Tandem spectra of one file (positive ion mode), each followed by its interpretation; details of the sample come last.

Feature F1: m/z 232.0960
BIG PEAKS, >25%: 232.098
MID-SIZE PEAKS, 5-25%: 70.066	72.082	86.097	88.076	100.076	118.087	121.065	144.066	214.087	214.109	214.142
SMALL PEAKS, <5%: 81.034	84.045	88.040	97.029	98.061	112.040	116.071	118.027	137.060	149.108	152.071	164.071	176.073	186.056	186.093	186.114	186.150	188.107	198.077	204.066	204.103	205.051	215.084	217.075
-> Ion formula probably C13H14NO3+. This scan alone may not settle the call. It comes off at 413 s.

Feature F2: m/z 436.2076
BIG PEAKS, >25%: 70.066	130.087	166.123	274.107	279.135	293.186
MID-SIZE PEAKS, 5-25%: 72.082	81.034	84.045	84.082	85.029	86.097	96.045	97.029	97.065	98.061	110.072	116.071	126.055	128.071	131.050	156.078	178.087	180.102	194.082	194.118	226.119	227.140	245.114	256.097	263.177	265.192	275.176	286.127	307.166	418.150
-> Ion C21H30N3O7+, likely [M+H]+ of C21H29N3O7; structure open. It comes off at 413 s.

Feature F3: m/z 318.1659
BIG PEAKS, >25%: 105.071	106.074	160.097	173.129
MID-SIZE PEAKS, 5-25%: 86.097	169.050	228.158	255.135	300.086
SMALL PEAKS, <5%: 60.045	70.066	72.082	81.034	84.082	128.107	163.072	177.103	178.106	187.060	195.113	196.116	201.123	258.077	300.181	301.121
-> Ion formula probably C13H24N3O6+. This ion alone may not settle the call. It comes off at 413 s.

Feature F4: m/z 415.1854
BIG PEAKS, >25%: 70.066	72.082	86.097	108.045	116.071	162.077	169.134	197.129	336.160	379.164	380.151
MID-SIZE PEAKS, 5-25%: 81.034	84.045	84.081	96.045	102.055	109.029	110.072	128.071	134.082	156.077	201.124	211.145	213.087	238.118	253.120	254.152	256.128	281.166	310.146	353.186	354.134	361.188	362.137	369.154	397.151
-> Fragments with one fitting formula: 116.071 C5H10NO2+, 86.097 C5H12N+, 70.066 C4H8N+. It comes off at 413 s.

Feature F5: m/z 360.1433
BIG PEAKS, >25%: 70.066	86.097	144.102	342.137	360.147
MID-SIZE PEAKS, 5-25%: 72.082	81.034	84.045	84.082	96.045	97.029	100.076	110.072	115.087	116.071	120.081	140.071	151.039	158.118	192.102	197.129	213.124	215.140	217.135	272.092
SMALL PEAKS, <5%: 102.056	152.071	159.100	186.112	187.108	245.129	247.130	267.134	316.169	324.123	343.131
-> Fragments with one fitting formula: 144.102 C7H14NO2+, 86.097 C5H12N+, 70.066 C4H8N+. It comes off at 413 s.

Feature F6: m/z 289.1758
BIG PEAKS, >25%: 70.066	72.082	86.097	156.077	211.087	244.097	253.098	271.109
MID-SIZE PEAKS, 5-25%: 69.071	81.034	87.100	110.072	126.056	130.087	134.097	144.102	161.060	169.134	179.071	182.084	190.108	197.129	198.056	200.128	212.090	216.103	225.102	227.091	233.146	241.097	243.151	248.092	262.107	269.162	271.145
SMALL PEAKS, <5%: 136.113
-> Ion formula C13H25N2O5+; adduct and structure open. This scan alone may not settle the call. It comes off at 414 s.

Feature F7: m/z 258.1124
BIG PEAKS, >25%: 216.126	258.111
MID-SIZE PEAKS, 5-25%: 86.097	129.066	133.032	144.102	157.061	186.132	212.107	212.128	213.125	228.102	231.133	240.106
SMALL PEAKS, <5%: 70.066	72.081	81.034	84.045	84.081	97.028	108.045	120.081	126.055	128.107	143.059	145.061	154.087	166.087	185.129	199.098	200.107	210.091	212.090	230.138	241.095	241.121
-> Mass differences fit CH2O to 228.102, CH2O2 to 212.107. Fragments with one fitting formula: 144.102 C7H14NO2+, 86.097 C5H12N+, 70.066 C4H8N+. It comes off at 414 s.

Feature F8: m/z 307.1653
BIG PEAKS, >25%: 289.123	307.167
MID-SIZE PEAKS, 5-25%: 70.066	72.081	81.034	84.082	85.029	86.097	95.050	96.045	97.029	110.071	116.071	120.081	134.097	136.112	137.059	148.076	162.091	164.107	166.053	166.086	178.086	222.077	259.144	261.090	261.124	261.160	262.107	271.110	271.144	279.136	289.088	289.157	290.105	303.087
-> Ion C16H23N2O4+, likely [M+H]+ of C16H22N2O4; structure open. This scan alone may not settle the call. It comes off at 414 s.

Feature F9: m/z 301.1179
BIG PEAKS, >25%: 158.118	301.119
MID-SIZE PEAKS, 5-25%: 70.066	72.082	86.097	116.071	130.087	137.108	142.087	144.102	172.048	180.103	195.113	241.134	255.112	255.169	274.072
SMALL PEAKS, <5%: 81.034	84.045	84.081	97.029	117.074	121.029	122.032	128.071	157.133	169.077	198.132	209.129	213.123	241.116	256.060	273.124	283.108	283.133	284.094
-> Ion formula probably C16H17N2O4+. It comes off at 414 s.

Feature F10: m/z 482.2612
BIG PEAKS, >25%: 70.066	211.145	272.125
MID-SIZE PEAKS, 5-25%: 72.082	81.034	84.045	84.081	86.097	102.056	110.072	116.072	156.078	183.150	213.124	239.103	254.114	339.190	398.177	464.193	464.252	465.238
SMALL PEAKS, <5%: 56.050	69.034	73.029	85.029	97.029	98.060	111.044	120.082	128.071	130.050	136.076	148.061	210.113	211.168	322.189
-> Tentative formulas, best first: C22H36N5O7+ 0.68. The first would be C22H35N5O7 as [M+H]+. Mass differences fit NH3 to 465.238. Fragments with one fitting formula: 110.072 C5H8N3+, 86.097 C5H12N+, 70.066 C4H8N+. It comes off at 414 s.

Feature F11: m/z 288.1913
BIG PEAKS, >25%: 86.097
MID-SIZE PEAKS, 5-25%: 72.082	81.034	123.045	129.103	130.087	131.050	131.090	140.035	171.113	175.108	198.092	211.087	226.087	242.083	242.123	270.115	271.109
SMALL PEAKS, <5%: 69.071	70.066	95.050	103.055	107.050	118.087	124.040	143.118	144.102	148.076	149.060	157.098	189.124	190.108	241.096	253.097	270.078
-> Ion C13H26N3O4+, likely [M+H]+ of C13H25N3O4; structure open. Likely class: Polypeptides. This scan alone may not settle the call. It comes off at 414 s.
Possible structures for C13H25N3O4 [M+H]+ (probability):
- Ile-Gly-Val, CCC(C)C(N)C(=O)NCC(=O)NC(C(=O)O)C(C)C, p=0.45
- Leu-Gly-Val, CC(C)CC(N)C(=O)NCC(=O)NC(C(=O)O)C(C)C, p=0.05
- none of these, p=0.50

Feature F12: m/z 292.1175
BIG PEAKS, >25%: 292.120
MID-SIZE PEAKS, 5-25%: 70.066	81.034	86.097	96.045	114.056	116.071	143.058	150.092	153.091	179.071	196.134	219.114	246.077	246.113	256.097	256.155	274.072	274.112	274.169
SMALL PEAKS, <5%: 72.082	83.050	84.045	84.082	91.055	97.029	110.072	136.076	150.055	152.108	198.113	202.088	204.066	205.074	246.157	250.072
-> Ion formula probably C15H18NO5+. This scan alone may not settle the call. It comes off at 414 s.

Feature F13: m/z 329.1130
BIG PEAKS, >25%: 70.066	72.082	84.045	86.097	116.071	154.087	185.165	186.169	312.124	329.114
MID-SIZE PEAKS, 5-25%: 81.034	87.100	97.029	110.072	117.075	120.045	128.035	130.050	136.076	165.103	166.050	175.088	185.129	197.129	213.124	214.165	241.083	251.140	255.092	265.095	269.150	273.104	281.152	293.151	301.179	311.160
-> Ion formula probably C17H17N2O5+. This ion alone may not settle the call. It comes off at 414 s.

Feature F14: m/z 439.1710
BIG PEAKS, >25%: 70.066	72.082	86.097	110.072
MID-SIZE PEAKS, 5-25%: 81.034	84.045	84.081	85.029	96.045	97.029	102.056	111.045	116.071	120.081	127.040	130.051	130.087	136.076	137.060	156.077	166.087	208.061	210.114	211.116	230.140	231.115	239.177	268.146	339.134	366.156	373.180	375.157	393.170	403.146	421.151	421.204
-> Fragments with one fitting formula: 110.072 C5H8N3+, 86.097 C5H12N+, 70.066 C4H8N+. It comes off at 414 s.

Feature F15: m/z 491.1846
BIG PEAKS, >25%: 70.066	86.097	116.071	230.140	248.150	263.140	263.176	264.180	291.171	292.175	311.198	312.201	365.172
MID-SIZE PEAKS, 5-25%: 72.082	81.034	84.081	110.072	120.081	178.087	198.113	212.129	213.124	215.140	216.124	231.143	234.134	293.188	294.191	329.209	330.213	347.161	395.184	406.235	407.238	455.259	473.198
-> Tentative formulas, best first: C24H31N2O7S+ 0.32. Fragments with one fitting formula: 116.071 C5H10NO2+, 86.097 C5H12N+, 70.066 C4H8N+. It comes off at 414 s.

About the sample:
Source given for the study: cereal vinegar sediment (food)
Mass spectrometer: Q Exactive HF-X
Preparation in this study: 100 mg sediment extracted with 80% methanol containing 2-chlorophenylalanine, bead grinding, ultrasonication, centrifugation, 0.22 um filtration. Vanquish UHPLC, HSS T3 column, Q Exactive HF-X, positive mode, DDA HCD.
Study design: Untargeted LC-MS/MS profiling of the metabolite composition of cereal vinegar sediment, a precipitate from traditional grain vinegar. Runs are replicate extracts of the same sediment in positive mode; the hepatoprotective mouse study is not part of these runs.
Sample metadata: method: positive mode, HSS T3, Q Exactive HF-X; extract: 80% methanol; material: cereal vinegar sediment
Data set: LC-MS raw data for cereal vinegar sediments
